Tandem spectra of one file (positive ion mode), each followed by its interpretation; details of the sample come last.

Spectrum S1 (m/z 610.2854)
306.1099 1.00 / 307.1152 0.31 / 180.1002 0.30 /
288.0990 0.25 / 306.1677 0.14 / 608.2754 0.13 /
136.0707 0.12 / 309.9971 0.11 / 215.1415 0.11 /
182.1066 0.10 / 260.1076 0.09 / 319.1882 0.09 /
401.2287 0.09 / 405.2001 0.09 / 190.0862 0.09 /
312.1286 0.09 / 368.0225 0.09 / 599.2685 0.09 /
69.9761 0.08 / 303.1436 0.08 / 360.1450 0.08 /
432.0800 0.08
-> Ranked ion formulas (unconfirmed): C30H44NO12+ (score 0.22, explains 88%). Observed at 273 s.

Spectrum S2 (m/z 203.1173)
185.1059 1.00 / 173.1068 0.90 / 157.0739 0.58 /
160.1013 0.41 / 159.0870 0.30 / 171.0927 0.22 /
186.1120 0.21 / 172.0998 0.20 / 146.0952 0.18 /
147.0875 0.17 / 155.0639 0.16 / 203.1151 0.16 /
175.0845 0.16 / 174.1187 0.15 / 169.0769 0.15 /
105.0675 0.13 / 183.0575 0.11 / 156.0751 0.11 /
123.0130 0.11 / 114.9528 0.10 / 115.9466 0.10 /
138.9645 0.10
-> Ranked ion formulas (unconfirmed): C12H15N2O+ (score 0.93, explains 50%). If right, neutral C12H14N2O, [M+H]+. Under C12H15N2O+: assigned ions: 185.1059 C12H13N2+, 175.0845 C10H11N2O+, 173.1068 C11H13N2+, 171.0927 C11H11N2+, 169.0769 C11H9N2+, 157.0739 C10H9N2+, 146.0952 C10H12N+. Precursor loses H2O to 185.1059, C2H4 to 175.0845, CH2O to 173.1068, C2H6O to 157.0739. Observed at 281 s.

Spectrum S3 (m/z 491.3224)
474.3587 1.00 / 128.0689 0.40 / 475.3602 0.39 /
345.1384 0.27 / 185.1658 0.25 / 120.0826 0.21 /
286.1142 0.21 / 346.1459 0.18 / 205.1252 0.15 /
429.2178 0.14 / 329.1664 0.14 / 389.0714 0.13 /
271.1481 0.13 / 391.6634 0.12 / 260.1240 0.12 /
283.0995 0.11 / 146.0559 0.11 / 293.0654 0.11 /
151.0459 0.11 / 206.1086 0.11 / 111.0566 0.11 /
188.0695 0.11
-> By mass alone: 111.0566 C5H7N2O+. Observed at 299 s.

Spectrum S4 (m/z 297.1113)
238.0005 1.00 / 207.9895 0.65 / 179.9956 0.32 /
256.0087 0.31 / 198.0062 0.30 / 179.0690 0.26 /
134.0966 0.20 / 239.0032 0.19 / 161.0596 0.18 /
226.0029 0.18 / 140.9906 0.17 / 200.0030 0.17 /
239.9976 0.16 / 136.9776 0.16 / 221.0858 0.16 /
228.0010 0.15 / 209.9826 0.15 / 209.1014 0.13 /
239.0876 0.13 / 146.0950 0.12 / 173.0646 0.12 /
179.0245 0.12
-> Tentative composition C18H17O4+. Another ion of the same compound would help confirm this. Some main peaks are unassigned, so the spectrum may be mixed. Observed at 301 s.

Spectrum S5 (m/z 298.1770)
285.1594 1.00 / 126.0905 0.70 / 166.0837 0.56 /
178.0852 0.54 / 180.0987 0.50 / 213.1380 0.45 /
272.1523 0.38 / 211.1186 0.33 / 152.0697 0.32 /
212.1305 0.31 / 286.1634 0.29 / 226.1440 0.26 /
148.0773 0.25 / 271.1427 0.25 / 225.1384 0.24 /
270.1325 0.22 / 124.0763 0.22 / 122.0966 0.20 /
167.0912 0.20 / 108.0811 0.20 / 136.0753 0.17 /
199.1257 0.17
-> By mass alone: 122.0966 C8H12N+, 108.0811 C7H10N+. Observed at 324 s.

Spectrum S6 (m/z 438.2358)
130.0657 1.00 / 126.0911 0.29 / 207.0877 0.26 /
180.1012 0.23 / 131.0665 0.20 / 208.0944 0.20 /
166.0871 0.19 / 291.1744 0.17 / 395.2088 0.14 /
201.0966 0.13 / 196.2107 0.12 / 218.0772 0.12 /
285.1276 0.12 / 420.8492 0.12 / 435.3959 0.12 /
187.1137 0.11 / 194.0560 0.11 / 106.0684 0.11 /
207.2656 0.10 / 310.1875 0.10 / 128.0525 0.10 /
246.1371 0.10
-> Tentative composition C25H32N3O4+. This scan alone may not settle the call. (p = 0.89). Observed at 359 s.
Assigned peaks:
126.0911 = C7H12NO+
130.0657 = C9H8N+
166.0871 = C9H12NO2+
180.1012 = C10H14NO2+
194.0560 = C8H8N3O3+
208.0944 = C11H14NO3+
291.1744 = C21H23O+

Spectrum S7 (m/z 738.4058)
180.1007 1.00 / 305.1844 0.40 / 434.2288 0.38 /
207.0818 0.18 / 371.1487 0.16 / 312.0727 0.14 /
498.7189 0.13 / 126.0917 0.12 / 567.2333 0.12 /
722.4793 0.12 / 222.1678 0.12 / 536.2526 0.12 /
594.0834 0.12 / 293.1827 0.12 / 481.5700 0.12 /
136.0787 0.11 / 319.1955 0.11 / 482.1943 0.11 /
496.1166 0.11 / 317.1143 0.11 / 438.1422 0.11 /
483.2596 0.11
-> Ranked ion formulas (unconfirmed): C38H60NO13+ (score 0.10, explains 79%). Observed at 384 s.

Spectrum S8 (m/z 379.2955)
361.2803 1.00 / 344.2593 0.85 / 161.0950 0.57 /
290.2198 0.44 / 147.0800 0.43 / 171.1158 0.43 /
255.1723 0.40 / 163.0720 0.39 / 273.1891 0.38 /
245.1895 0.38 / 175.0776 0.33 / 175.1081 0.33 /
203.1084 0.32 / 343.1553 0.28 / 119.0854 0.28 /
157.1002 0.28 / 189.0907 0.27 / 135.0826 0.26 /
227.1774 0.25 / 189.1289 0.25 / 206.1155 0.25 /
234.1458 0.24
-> Ion C22H39N2O3+, likely [M+H]+ of C22H38N2O3; structure open. This scan alone may not settle the call. (p = 0.73). Observed at 385 s.
Assigned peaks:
119.0854 = C9H11+
147.0800 = C10H11O+
157.1002 = C12H13+
161.0950 = C11H13O+
171.1158 = C13H15+
175.1081 = C7H15N2O3+
189.0907 = C12H13O2+
189.1289 = C13H17O+
206.1155 = C12H16NO2+
234.1458 = C14H20NO2+
245.1895 = C17H25O+
255.1723 = C13H23N2O3+
344.2593 = C22H34NO2+ (loss of H2O + NH3)
361.2803 = C22H37N2O2+ (loss of H2O)

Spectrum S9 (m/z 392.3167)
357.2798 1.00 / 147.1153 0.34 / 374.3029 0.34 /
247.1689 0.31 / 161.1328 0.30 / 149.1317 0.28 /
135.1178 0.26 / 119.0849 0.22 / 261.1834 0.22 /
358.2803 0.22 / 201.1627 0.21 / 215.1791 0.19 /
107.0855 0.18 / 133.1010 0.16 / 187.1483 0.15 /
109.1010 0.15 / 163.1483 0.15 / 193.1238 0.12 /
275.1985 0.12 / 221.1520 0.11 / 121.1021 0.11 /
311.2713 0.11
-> Composition C24H42NO3+; not identified further. This scan alone may not settle the call. (p = 0.96). Observed at 388 s.
Assigned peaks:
107.0855 = C8H11+
109.1010 = C8H13+
119.0849 = C9H11+
121.1021 = C9H13+
133.1010 = C10H13+
135.1178 = C10H15+
147.1153 = C11H15+
149.1317 = C11H17+
161.1328 = C12H17+
163.1483 = C12H19+
187.1483 = C14H19+
193.1238 = C12H17O2+
201.1627 = C15H21+
215.1791 = C16H23+
221.1520 = C14H21O2+
247.1689 = C16H23O2+
261.1834 = C17H25O2+
275.1985 = C18H27O2+
311.2713 = C23H35+ (loss of CH7NO3)
357.2798 = C24H37O2+ (loss of H2O + NH3)
374.3029 = C24H40NO2+ (loss of H2O)
Chance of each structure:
CC(CCC(=O)O)C1CCC2C3C(=O)CC4CCCCC4(C)C3CCC12C as [M+NH4]+: 0.06
CC(CCC(=O)O)C1CCC2C3CCC4CC(N)CCC4(C)C3CC(O)C12C as [M+H]+: 0.05
not listed: 0.89

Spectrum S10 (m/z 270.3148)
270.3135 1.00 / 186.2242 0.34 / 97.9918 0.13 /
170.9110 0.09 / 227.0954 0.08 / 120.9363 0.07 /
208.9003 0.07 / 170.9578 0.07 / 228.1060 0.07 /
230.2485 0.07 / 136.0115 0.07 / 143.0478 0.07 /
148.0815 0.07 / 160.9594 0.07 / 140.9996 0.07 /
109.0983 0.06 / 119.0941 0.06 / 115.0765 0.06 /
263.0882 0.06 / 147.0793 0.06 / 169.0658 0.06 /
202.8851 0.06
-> Tentative composition C18H40N+. Observed at 497 s.

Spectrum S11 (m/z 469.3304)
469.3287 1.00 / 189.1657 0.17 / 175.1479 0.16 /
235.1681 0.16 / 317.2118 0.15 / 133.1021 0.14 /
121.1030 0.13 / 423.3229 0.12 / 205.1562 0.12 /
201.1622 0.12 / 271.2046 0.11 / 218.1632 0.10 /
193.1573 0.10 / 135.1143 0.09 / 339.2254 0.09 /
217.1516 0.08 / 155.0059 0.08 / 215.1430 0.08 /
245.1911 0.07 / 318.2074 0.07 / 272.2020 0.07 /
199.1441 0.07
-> Tentative composition C30H45O4+. Observed at 626 s.

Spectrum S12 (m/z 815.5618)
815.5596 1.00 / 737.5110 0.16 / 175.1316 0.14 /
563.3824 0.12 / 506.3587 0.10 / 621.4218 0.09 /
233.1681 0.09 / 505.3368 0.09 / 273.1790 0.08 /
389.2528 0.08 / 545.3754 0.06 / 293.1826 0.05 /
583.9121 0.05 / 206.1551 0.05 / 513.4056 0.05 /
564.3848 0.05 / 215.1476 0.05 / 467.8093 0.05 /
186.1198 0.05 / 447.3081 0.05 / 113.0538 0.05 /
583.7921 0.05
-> Precursor loses C6H6 to 737.5110. Observed at 831 s.

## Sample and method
Sample origin: Homo sapiens
Acquired on: maXis
Study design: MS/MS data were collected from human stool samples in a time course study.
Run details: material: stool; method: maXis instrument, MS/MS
Dataset: Human Stool Study from Human Stool
MassIVE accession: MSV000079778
